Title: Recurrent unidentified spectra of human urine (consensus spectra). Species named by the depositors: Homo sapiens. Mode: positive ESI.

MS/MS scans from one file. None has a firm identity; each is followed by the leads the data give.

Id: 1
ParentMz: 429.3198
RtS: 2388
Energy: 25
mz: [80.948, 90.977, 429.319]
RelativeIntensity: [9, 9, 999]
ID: The ion is C22H46NaO6+. Another ion of the same compound would help confirm this.

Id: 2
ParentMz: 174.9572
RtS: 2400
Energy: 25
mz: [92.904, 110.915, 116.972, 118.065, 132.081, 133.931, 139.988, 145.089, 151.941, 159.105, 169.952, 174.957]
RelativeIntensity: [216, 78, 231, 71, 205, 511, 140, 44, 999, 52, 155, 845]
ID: Reads as inorganic or metal-containing ion.

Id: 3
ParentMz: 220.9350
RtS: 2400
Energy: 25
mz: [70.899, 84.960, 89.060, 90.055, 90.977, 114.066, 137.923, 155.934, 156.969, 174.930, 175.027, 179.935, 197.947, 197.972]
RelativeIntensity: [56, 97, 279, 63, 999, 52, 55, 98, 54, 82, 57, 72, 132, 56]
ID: Reads as inorganic or metal-containing ion.

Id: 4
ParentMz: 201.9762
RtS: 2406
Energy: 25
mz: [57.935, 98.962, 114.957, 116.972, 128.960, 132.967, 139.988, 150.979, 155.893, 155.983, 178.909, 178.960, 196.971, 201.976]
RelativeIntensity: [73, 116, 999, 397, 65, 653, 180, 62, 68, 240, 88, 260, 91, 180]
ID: Reads as inorganic or metal-containing ion.

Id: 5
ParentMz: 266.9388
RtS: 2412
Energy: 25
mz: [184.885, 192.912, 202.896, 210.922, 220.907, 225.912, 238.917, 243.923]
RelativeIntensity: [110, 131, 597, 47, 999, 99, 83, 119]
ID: Reads as inorganic or metal-containing ion.

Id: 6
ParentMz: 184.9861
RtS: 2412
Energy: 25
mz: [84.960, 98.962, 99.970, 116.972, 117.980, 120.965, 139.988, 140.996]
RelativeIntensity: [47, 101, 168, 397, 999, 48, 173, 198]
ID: Reads as inorganic or metal-containing ion.

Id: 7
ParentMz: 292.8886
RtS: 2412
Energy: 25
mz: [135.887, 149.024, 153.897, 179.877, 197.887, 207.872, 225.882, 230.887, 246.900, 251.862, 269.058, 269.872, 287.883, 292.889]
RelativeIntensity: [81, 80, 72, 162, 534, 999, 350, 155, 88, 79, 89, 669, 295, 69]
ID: Reads as inorganic or metal-containing ion.

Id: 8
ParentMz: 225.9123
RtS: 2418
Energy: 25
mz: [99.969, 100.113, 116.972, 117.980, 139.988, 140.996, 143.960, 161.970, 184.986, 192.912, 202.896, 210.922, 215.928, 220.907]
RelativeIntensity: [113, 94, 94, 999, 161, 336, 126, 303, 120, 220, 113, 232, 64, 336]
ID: Reads as inorganic or metal-containing ion.
